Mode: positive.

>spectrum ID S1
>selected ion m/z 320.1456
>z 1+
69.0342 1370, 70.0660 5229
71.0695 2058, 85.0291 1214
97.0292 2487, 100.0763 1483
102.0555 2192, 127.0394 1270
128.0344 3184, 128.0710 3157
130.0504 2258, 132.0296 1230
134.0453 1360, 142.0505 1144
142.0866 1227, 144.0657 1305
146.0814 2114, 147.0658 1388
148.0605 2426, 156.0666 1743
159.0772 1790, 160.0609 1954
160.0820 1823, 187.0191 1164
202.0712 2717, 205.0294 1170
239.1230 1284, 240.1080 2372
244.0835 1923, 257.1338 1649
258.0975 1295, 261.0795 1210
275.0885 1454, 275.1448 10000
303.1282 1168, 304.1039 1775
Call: Neutral losses: C2H7N to 275.0885. Ion C12H22N3O7+, likely [M+H]+ of C12H21N3O7; structure open. A better scan would help confirm this. Estimated probability 0.76. Retention time: 2.0 min.

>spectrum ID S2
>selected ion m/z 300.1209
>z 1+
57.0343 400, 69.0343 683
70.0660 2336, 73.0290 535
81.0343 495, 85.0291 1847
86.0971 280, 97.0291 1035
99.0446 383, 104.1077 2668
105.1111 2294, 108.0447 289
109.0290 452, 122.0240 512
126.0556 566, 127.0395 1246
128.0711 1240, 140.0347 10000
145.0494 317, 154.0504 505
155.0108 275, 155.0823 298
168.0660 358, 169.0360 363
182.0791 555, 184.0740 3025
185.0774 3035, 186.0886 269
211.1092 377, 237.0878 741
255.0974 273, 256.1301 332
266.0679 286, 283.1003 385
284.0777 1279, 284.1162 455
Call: Likely the lipid LPC 2:0 (C10H22NO7P, [M+H]+). A better scan would help confirm this. Estimated probability 0.72. Retention time: 2.1 min.

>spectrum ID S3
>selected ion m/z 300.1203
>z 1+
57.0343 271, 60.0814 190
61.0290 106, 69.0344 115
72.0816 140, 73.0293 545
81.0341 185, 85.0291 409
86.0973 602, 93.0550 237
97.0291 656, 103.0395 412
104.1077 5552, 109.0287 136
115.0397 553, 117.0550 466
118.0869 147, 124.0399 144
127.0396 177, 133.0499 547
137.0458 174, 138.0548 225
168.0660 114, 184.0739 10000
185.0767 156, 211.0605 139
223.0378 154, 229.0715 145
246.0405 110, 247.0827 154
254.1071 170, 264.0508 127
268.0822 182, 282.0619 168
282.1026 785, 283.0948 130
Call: Main product ions: 184.0739 C5H15NO4P+, 104.1077 C5H14NO+, 97.0291 C5H5O2+, 86.0973 C5H12N+. Likely the lipid LPC 2:0 (C10H22NO7P, [M+H]+). Estimated probability 0.77. Retention time: 2.2 min.

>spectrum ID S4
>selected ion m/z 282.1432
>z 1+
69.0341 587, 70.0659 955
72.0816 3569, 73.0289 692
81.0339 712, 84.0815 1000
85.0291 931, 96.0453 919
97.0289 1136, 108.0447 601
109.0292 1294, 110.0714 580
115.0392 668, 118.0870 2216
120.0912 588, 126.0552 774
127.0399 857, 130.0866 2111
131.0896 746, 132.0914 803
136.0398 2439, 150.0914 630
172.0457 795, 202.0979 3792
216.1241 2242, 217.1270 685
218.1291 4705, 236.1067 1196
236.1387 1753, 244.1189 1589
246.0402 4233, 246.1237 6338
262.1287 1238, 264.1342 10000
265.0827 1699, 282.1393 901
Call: Neutral losses: H2O to 264.1342, 2 H2O to 246.1237, CH2O2 to 236.1387, CH2O2 + H2O to 218.1291. Low-mass fragments fit 130.0866 C6H12NO2+, 118.0870 C5H12NO2+, 72.0816 C4H10N+. Retention time: 2.2 min.

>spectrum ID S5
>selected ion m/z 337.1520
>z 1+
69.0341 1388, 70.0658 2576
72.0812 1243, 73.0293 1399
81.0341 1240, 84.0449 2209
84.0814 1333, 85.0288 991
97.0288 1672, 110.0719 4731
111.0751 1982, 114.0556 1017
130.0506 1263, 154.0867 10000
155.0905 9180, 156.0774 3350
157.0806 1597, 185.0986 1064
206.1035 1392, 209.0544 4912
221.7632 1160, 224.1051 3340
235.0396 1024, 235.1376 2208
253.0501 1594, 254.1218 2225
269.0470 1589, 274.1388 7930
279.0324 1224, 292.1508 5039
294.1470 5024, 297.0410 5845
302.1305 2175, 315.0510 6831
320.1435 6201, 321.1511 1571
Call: Neutral losses: HNCO to 294.1470. Low-mass fragments fit 156.0774 C6H10N3O2+, 154.0867 C8H12NO2+, 110.0719 C5H8N3+. Possible markers: 110.0719 (histidine immonium). Retention time: 4.3 min.

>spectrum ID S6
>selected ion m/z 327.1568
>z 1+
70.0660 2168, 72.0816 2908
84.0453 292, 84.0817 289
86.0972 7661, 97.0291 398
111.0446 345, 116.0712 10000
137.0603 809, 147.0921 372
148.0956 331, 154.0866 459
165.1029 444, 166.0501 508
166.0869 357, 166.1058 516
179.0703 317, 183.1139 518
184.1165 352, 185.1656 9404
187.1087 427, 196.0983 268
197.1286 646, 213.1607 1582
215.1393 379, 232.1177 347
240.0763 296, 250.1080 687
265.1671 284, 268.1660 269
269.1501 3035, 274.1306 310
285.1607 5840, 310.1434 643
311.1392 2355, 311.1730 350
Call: Low-mass fragments fit 116.0712 C5H10NO2+, 86.0972 C5H12N+, 72.0816 C4H10N+. Possible markers: 86.0972 (leucine or isoleucine immonium). Retention time: 6.8 min.

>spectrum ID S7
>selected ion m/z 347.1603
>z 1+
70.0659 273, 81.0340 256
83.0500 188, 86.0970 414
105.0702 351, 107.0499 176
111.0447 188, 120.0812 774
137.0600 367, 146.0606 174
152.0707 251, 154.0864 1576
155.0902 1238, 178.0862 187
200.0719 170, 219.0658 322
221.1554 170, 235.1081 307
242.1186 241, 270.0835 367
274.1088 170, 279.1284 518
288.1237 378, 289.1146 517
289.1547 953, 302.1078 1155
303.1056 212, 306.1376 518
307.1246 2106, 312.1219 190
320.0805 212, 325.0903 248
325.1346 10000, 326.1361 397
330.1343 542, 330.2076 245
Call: Ion formula C18H23N2O5+; adduct and structure open. A better scan would help confirm this. Some main peaks are unassigned, so the spectrum may be mixed. Retention time: 9.4 min.

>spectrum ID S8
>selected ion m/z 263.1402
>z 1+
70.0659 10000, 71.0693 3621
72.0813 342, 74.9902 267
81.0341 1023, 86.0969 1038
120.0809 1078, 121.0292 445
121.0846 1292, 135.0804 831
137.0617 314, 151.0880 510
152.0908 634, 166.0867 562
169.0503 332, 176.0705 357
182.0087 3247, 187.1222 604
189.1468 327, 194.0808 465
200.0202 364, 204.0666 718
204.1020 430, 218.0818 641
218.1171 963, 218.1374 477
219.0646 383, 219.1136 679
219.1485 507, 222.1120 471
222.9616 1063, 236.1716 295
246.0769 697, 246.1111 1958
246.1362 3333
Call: Low-mass fragments fit 120.0809 C8H10N+, 86.0969 C5H12N+, 70.0659 C4H8N+. Possible markers: 70.0659 (proline immonium). Retention time: 10.0 min.

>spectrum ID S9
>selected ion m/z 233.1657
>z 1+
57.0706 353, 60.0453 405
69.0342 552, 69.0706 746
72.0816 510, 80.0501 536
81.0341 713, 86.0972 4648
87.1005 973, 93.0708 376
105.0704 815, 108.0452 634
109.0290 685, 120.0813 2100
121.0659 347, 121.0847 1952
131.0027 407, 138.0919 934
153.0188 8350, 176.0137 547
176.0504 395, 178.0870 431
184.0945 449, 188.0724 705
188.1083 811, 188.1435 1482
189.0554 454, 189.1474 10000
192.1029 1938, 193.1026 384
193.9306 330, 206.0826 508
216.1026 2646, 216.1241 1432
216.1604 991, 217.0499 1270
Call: Ion formula probably C14H21N2O+. This spectrum alone may not be enough to confirm it. Some main peaks are unassigned, so the spectrum may be mixed. Retention time: 10.2 min.

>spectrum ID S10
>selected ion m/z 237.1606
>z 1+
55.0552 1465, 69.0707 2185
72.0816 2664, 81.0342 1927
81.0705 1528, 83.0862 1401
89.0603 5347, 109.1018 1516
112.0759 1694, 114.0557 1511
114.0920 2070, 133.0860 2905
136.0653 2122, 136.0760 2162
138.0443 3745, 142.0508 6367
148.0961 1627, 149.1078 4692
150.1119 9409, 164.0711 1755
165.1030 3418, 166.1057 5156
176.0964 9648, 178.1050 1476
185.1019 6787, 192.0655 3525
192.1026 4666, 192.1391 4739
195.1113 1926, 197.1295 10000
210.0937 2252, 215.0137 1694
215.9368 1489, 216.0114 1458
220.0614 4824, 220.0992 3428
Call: Neutral losses: CH3NO to 192.1391. Low-mass fragments fit 165.1030 C9H13N2O+, 149.1078 C9H13N2+, 89.0603 C4H9O2+. Possible markers: 89.0603 (polyethylene glycol unit). Retention time: 12.2 min.

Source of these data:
Source given for the study: cereal vinegar sediment (food)
Instrument: Q Exactive HF-X
Preparation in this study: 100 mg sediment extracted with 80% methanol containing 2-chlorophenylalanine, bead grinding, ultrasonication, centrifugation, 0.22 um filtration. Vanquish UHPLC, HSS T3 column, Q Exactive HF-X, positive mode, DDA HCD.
Method: positive mode, HSS T3, Q Exactive HF-X
Material: cereal vinegar sediment
Extract: 80% methanol
Data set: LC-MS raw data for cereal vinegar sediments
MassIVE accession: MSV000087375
